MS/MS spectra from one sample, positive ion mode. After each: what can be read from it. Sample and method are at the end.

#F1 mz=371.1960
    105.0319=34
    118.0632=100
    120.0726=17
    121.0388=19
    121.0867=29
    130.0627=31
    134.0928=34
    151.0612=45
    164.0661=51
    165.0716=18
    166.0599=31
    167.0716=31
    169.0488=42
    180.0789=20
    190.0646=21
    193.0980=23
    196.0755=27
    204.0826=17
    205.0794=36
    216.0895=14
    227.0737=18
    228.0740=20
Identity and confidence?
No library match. No formula scored well. Small ions: 169.0488 C8H9O4+, 166.0599 C7H8N3O2+, 151.0612 C6H7N4O+, 121.0388 C6H5N2O+. tR 11.0 min.

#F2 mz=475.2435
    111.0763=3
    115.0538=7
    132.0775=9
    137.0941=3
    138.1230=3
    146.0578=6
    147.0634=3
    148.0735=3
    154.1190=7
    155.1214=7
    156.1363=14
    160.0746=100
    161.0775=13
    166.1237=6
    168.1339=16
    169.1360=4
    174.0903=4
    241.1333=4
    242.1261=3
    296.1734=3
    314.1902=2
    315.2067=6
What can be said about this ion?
C25H35N2O7+; most likely C25H34N2O7 as [M+H]+. No structure assigned. This scan alone may not settle the call. Confidence 0.77. tR 11.1 min.
Peak assignments: 115.0538 C9H7+; 160.0746 C10H10NO+

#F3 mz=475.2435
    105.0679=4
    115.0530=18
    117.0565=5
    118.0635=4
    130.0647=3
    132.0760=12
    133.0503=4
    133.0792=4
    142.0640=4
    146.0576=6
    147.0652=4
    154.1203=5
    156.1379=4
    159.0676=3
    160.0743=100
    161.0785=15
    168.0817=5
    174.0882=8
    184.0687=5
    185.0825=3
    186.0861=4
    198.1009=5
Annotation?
The ion is C25H35N2O7+. This scan alone may not settle the call. Confidence 0.96. tR 11.1 min.
Peak assignments: 115.0530 C9H7+; 142.0640 C10H8N+; 147.0652 C6H11O4+; 160.0743 C10H10NO+

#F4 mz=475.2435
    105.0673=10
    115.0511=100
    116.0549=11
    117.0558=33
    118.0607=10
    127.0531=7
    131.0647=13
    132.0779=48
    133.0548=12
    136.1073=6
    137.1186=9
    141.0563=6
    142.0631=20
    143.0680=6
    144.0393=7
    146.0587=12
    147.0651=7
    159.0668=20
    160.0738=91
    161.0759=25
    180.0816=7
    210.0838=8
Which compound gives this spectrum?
Best ion formula, uncertain: C25H35N2O7+. tR 11.1 min.

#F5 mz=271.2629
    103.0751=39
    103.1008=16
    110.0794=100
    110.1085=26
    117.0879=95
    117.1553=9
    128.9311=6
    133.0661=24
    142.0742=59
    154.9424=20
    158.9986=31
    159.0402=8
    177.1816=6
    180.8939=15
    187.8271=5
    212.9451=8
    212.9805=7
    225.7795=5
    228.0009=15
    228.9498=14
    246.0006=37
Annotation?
Best ion formula, uncertain: C17H35O2+. Some main peaks are unassigned, so the spectrum may be mixed. tR 11.1 min.

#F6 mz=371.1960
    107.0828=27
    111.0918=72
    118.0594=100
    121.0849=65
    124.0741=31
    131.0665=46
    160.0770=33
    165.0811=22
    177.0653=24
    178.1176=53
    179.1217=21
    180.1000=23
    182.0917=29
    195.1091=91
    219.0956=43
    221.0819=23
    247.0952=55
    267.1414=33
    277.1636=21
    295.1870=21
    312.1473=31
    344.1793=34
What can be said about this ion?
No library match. No formula scored well. Small ions: 121.0849 C5H13O3+, 111.0918 C6H11N2+. tR 11.1 min.

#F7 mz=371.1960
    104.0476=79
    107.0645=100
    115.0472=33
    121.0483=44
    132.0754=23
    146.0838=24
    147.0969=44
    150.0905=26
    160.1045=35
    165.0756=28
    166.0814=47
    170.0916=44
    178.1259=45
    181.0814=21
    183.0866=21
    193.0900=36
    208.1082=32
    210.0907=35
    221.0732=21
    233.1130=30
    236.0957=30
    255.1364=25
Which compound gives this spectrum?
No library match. No formula scored well. Small ions: 170.0916 C7H12N3O2+, 165.0756 C6H13O5+, 150.0905 C9H12NO+. tR 11.1 min.

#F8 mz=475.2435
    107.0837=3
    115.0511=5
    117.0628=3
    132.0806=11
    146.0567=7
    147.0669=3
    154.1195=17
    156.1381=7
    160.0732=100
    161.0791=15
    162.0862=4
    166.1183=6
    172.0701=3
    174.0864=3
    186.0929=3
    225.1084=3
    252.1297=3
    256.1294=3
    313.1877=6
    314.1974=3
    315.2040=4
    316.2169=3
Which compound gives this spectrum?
C25H35N2O7+; most likely C25H34N2O7 as [M+H]+. No structure assigned. This scan alone may not settle the call. Confidence 0.78. tR 11.2 min.
Peak assignments: 132.0806 C9H10N+; 156.1381 C9H18NO+

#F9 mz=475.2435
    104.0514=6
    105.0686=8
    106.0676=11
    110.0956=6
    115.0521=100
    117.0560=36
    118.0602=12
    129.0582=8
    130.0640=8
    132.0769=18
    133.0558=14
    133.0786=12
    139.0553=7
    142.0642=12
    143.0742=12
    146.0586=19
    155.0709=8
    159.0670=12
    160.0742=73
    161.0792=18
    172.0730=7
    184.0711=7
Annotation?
The ion is C25H35N2O7+. This scan alone may not settle the call. tR 11.2 min.

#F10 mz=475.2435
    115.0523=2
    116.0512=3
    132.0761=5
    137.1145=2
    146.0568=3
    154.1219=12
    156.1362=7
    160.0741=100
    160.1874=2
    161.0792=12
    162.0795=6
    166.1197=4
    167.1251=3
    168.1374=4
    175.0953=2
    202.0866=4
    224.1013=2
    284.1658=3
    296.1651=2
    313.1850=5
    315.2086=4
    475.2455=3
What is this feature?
C25H35N2O7+; most likely C25H34N2O7 as [M+H]+. No structure assigned. This scan alone may not settle the call. Confidence 0.77. tR 11.3 min.
Peak assignments: 154.1219 C9H16NO+; 160.0741 C10H10NO+; 475.2455 C25H35N2O7+ precursor

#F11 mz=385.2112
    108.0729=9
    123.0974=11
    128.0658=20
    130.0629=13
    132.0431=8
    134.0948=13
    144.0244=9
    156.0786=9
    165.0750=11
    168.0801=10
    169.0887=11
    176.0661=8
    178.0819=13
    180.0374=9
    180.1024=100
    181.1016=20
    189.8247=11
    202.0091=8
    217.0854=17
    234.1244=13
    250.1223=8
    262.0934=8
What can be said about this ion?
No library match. No formula scored well. Small ions: 165.0750 C6H13O5+. tR 11.3 min.

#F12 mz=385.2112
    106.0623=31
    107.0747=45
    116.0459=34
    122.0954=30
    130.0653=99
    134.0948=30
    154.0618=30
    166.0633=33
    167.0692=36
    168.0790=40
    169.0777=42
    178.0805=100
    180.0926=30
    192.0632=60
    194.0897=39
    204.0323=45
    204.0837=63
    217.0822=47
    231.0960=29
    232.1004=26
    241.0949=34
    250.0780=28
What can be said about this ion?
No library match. No formula scored well. Small ions: 122.0954 C8H12N+. tR 11.3 min.

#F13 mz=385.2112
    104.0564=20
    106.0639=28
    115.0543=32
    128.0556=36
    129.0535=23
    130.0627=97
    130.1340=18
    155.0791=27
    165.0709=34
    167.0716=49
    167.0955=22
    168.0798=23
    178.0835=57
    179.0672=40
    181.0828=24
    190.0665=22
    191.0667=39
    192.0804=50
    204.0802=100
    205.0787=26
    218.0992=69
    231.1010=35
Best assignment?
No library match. No formula scored well. Small ions: 115.0543 C9H7+. tR 11.3 min.

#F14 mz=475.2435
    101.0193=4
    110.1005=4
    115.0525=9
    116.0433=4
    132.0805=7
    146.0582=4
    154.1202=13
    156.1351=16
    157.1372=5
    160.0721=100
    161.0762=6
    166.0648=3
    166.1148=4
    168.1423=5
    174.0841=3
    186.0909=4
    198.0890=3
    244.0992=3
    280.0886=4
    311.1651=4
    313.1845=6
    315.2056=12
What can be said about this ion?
C25H35N2O7+; most likely C25H34N2O7 as [M+H]+. No structure assigned. Likely class: Indoles and derivatives. Confidence 0.89. tR 11.4 min.
Peak assignments: 132.0805 C9H10N+; 315.2056 C19H27N2O2+

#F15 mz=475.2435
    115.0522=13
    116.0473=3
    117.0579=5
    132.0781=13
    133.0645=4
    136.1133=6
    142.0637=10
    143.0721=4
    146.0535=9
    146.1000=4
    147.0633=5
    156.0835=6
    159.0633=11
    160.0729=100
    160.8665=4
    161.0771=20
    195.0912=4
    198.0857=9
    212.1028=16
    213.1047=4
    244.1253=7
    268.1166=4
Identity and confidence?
C25H35N2O7+; most likely C25H34N2O7 as [M+H]+. No structure assigned. Likely class: Indoles and derivatives. Confidence 0.83. tR 11.4 min.
Peak assignments: 133.0645 C9H9O+; 142.0637 C10H8N+; 212.1028 C11H16O4+•

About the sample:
Organism or sample type: Mostuea brunonis
MS platform: Agilent 6530 QTOF
Preparation in this study: Stem alkaloid extract analysed on an Agilent 6530 QTOF.
Extract: alkaloid extract
Method: Agilent 6530 QTOF
Material: stem
Project: Mostuea brunonis stem alkaloid extract
